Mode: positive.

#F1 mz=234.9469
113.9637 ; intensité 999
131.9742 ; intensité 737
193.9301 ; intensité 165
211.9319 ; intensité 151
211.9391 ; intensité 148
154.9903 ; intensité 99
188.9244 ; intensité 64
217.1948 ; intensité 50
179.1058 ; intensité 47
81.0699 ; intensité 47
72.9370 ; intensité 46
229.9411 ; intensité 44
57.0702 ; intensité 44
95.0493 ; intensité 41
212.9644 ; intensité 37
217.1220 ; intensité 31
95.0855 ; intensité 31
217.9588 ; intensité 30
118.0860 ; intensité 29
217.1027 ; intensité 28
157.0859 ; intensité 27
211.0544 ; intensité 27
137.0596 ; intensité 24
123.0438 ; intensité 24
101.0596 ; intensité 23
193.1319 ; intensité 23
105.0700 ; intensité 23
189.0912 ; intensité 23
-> Likely iron adduct ion: FeC4H7N2O4S+. Elutes at 62 s.

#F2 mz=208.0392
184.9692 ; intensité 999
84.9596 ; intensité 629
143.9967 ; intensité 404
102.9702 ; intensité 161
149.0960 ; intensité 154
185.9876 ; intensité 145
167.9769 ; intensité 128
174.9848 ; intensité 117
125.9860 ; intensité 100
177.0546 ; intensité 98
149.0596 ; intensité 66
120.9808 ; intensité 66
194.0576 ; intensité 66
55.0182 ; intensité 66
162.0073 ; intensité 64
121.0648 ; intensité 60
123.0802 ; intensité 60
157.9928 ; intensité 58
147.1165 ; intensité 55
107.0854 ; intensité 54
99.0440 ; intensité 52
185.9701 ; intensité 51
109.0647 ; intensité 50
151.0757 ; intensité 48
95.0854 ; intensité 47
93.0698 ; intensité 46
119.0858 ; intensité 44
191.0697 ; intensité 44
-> Small ions: 55.0182 C3H3O+. Elutes at 62 s.

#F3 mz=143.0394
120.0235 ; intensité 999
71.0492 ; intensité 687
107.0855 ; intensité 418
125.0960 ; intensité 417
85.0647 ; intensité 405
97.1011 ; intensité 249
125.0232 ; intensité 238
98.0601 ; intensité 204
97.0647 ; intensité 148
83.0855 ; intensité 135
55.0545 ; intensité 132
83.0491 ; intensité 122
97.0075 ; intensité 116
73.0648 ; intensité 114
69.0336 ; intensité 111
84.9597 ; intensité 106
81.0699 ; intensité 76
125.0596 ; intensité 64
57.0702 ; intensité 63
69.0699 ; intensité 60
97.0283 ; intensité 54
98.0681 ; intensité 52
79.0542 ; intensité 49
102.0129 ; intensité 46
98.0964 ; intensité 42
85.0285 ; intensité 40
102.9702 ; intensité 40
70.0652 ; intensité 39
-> Small ions: 98.0601 C5H8NO+, 97.0647 C6H9O+, 83.0491 C5H7O+, 81.0699 C6H9+, 71.0492 C4H7O+, 69.0699 C5H9+, 69.0336 C4H5O+. Elutes at 62 s.

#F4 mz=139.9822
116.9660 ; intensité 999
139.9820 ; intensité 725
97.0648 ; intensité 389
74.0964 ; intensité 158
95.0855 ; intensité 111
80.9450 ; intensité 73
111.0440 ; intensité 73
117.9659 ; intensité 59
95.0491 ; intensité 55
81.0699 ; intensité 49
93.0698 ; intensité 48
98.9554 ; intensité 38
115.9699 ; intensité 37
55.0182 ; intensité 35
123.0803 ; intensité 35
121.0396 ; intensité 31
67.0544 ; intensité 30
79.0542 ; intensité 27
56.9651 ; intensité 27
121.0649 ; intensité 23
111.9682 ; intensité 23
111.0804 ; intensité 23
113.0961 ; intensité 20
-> Unknown. Elutes at 63 s.

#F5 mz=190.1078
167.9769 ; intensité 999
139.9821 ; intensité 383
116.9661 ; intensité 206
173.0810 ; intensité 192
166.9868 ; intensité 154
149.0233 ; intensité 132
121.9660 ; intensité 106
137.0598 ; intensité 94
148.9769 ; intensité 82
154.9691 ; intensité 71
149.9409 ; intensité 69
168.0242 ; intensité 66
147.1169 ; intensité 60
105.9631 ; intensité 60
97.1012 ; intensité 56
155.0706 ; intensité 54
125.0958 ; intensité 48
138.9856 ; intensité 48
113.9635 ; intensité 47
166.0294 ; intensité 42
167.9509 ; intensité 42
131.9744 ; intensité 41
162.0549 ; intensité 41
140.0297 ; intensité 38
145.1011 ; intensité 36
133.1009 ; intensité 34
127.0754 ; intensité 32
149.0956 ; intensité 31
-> Likely formula C8H12O4 ([M+NH4]+, ion C8H16NO4+). Some main peaks are unassigned, so the spectrum may be mixed. Elutes at 64 s.

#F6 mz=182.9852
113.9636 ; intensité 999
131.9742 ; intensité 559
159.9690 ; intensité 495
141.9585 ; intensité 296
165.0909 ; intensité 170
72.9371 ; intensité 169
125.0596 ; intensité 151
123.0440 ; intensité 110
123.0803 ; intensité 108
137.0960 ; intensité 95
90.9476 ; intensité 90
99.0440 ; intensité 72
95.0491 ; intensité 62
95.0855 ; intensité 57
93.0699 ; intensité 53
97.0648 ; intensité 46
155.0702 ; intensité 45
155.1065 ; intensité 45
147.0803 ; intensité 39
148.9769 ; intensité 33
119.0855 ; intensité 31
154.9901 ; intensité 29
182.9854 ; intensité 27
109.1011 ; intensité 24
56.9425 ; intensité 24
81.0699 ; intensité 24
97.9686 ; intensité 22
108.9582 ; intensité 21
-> Likely iron adduct ion: FeC5H7N2O2+. A better scan would help confirm this. Elutes at 64 s.

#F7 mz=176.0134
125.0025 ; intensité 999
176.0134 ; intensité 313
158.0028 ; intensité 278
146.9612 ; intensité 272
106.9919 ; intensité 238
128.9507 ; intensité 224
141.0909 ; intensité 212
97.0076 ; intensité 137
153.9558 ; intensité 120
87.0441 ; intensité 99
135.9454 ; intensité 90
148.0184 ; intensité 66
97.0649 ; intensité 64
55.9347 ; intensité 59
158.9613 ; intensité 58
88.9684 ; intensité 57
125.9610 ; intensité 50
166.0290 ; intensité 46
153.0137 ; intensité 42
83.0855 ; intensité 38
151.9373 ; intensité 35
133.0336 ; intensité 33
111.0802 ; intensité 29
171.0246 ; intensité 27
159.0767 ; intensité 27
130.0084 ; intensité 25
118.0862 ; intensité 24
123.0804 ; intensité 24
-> Precursor loses H2O to 158.0028. Elutes at 64 s.

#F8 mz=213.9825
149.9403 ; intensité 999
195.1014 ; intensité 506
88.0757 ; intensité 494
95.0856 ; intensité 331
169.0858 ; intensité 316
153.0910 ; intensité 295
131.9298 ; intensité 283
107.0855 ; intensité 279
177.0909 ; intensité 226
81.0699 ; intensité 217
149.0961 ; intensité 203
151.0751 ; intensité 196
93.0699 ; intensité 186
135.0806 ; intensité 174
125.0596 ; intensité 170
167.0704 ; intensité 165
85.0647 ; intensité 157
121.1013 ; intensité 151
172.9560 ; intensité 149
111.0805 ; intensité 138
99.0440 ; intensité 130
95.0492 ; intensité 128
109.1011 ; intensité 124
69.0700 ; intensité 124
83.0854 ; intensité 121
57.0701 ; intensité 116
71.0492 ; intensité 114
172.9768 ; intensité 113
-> Unknown. Elutes at 64 s.

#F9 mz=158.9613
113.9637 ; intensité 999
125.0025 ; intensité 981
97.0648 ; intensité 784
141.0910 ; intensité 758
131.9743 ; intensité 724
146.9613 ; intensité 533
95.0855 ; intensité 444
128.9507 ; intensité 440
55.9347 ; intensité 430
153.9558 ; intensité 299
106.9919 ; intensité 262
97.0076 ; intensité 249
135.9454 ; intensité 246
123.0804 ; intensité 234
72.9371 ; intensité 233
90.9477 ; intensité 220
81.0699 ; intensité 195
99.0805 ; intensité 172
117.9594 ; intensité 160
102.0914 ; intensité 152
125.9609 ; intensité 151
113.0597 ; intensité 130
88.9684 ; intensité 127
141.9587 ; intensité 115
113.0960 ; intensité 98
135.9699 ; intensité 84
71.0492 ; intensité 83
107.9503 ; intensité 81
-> Likely iron adduct ion: FeC3H5NO3+. Elutes at 65 s.

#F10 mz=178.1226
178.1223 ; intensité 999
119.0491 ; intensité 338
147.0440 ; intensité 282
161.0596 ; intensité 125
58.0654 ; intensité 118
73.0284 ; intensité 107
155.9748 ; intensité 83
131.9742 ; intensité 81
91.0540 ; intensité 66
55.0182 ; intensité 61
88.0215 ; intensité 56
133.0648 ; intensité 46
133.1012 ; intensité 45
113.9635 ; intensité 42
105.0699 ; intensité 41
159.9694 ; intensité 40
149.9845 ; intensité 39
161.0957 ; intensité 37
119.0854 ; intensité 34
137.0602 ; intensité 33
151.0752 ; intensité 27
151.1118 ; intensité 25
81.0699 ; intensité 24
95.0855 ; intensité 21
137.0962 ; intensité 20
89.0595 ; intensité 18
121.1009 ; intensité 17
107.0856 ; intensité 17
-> The ion is C11H16NO+. Elutes at 68 s.

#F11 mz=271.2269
95.0855 ; intensité 999 [C7H11+ (loss of C9H20O3)]
81.0698 ; intensité 815 [C6H9+ (loss of C10H22O3)]
227.1755 ; intensité 649
69.0700 ; intensité 629 [C5H9+]
109.1011 ; intensité 622 [C8H13+ (loss of C8H18O3)]
83.0855 ; intensité 537 [C6H11+ (loss of C10H20O3)]
271.2253 ; intensité 480 [C16H31O3+ (precursor)]
97.1012 ; intensité 425 [C7H13+ (loss of C9H18O3)]
57.0702 ; intensité 413 [C4H9+]
71.0492 ; intensité 373 [C4H7O+]
217.1947 ; intensité 362 [C16H25+ (loss of 3 H2O)]
235.2056 ; intensité 354 [C16H27O+ (loss of 2 H2O)]
85.0649 ; intensité 318 [C5H9O+ (loss of C11H22O2)]
248.9004 ; intensité 316
71.0856 ; intensité 316 [C5H11+]
99.0441 ; intensité 313 [C5H7O2+ (loss of C11H24O)]
111.1169 ; intensité 307 [C8H15+ (loss of C8H16O3)]
67.0544 ; intensité 306 [C5H7+]
192.9111 ; intensité 292
123.1170 ; intensité 290 [C9H15+ (loss of C7H16O3)]
266.9121 ; intensité 267
107.0856 ; intensité 246 [C8H11+ (loss of C8H20O3)]
84.9598 ; intensité 238
99.0805 ; intensité 236 [C6H11O+ (loss of C10H20O2)]
139.0391 ; intensité 232
161.1326 ; intensité 216
55.0546 ; intensité 213 [C4H7+]
147.1165 ; intensité 213 [C11H15+ (loss of C5H16O3)]
-> Likely formula C16H30O3 ([M+H]+, ion C16H31O3+). Elutes at 68 s.

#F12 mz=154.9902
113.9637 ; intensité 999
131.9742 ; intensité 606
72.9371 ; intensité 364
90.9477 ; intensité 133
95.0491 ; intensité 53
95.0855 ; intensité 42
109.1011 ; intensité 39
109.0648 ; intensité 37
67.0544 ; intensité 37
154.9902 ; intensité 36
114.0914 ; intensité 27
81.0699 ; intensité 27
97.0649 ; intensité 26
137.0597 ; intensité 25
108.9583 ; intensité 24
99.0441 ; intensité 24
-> Likely inorganic or metal-containing ion. Elutes at 68 s.

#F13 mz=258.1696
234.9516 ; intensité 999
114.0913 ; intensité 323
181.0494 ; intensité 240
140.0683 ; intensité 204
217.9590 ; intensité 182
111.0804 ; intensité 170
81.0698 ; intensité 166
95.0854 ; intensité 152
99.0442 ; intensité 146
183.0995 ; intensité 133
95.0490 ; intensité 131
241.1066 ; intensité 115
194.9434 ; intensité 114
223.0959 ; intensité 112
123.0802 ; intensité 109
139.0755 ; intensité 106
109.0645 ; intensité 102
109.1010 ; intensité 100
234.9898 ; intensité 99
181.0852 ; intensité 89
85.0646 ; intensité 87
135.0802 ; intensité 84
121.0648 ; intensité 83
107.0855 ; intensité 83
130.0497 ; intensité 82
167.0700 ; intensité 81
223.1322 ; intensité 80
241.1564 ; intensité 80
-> Tentative composition C13H24NO4+. Elutes at 71 s.

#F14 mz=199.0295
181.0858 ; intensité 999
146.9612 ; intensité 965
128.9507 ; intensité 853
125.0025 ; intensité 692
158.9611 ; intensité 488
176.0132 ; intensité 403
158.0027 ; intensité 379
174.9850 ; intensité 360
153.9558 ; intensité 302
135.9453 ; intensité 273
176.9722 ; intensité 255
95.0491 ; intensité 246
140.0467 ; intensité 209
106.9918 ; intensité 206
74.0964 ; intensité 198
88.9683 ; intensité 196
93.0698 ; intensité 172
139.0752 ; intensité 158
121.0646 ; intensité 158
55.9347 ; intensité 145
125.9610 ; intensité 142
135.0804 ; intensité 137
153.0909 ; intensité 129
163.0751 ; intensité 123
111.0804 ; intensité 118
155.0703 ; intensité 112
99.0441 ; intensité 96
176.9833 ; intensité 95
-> Small ions: 121.0646 C8H9O+. Elutes at 74 s.

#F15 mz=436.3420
149.0232 ; intensité 999 [C8H5O3+]
71.0855 ; intensité 243 [C5H11+]
167.0336 ; intensité 220 [C8H7O4+]
57.0702 ; intensité 119 [C4H9+]
139.0390 ; intensité 87 [C7H7O3+]
123.0435 ; intensité 48 [C7H7O2+]
150.0269 ; intensité 37
304.1394 ; intensité 31
85.0285 ; intensité 26
89.0603 ; intensité 24
279.1581 ; intensité 24
113.1325 ; intensité 23
310.9049 ; intensité 22
55.0444 ; intensité 20
346.7494 ; intensité 20
-> Likely formula C26H42O4 ([M+NH4]+, ion C26H46NO4+). Likely class: Benzene and substituted derivatives. Elutes at 74 s.
Chance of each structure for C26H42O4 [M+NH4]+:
0.11 Dinonyl phthalate, CCCCCCCCCOC(=O)c1ccccc1C(=O)OCCCCCCCCC
0.05 Octyl decyl phthalate, CCCCCCCCCCOC(=O)c1ccccc1C(=O)OCCCCCCCC
0.04 1-O-heptyl 2-O-undecyl benzene-1,2-dicarboxylate, CCCCCCCCCCCOC(=O)c1ccccc1C(=O)OCCCCCCC
0.03 bis(2-ethylheptyl) benzene-1,2-dicarboxylate, CCCCCC(CC)COC(=O)c1ccccc1C(=O)OCC(CC)CCCCC
0.77 none of these

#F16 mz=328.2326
283.1750 ; intensité 999 [C12H27O7+ (loss of C2H7N)]
89.0597 ; intensité 750 [C4H9O2+]
133.0859 ; intensité 552 [C6H13O3+ (loss of C8H21NO4)]
177.1119 ; intensité 208 [C8H17O4+ (loss of C6H17NO3)]
328.2331 ; intensité 113 [C14H34NO7+ (precursor)]
264.8724 ; intensité 113
282.8831 ; intensité 89
284.1778 ; intensité 69
185.0805 ; intensité 68
103.0388 ; intensité 61 [C4H7O3+]
226.8932 ; intensité 50
239.1471 ; intensité 46
254.8883 ; intensité 39
134.0892 ; intensité 35
107.0702 ; intensité 29
304.9028 ; intensité 27
87.0441 ; intensité 26
195.1222 ; intensité 26
90.0631 ; intensité 25
197.0808 ; intensité 24
236.8767 ; intensité 22
-> [M+NH4]+ of C14H30O7; best candidate, uncertain: CCOCCOCCOCCOCCOCCOCCO. Likely class: Organooxygen compounds. Elutes at 74 s.
Chance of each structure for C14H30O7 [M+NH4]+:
0.61 CCOCCOCCOCCOCCOCCOCCO
0.39 none of these

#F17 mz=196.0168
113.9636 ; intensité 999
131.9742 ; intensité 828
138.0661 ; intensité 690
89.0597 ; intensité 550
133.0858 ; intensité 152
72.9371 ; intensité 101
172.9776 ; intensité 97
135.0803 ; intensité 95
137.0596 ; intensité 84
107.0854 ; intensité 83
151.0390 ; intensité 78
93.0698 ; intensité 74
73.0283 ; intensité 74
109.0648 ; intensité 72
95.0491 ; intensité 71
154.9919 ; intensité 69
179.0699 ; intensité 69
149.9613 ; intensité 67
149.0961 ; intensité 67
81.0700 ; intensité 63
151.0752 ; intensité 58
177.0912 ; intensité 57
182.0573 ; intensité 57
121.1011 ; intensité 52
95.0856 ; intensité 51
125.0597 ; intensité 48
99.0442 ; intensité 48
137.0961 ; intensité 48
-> Likely iron adduct ion: FeC6H10N3O+. Elutes at 75 s.

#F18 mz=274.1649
111.0804 ; intensité 999 [C7H11O+ (loss of C6H13NO4)]
74.0963 ; intensité 585
185.1176 ; intensité 481 [C10H17O3+ (loss of C3H7NO2)]
147.0762 ; intensité 456
205.0654 ; intensité 444
149.0599 ; intensité 438 [C9H9O2+ (loss of C4H15NO3)]
130.0496 ; intensité 416
257.1501 ; intensité 404
97.0648 ; intensité 392 [C6H9O+ (loss of C7H15NO4)]
95.0855 ; intensité 341 [C7H11+ (loss of C6H13NO5)]
129.0658 ; intensité 311
123.0437 ; intensité 308 [C7H7O2+ (loss of C6H17NO3)]
239.0903 ; intensité 293
210.9504 ; intensité 291
109.0648 ; intensité 274 [C7H9O+ (loss of C6H15NO4)]
213.0907 ; intensité 268
137.0596 ; intensité 260 [C8H9O2+ (loss of C5H15NO3)]
241.0858 ; intensité 257
81.0698 ; intensité 252 [C6H9+ (loss of C7H15NO5)]
99.0438 ; intensité 234 [C5H7O2+ (loss of C8H17NO3)]
233.0786 ; intensité 207
139.0388 ; intensité 140 [C7H7O3+ (loss of C6H17NO2)]
124.0475 ; intensité 133
151.0753 ; intensité 131
221.0796 ; intensité 127
83.0855 ; intensité 126 [C6H11+ (loss of C7H13NO5)]
95.0493 ; intensité 122 [C6H7O+ (loss of C7H17NO4)]
55.0546 ; intensité 118 [C4H7+]
-> Tentative composition C13H24NO5+. A better scan would help confirm this. Elutes at 75 s.

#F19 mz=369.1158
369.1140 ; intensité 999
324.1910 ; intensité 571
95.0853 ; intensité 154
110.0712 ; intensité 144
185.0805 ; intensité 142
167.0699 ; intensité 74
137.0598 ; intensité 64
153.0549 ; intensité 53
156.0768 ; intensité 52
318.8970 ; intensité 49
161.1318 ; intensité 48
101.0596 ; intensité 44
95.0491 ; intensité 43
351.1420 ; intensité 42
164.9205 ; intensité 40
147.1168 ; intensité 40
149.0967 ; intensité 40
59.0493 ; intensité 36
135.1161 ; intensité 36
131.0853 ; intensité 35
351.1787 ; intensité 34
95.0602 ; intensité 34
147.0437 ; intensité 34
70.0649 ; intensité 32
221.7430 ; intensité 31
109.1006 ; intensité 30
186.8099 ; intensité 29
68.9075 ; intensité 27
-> Tentative composition C15H22NaO9+. A better scan would help confirm this. Elutes at 76 s.

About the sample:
Source given for the study: built environment
Mass spectrometer: Q Exactive
Surface location: couch_Rarmrest
Setting: office building
Extract: 50% ethanol
Method: C18 positive ESI Q Exactive Plus
Material: wood surface swab
Project: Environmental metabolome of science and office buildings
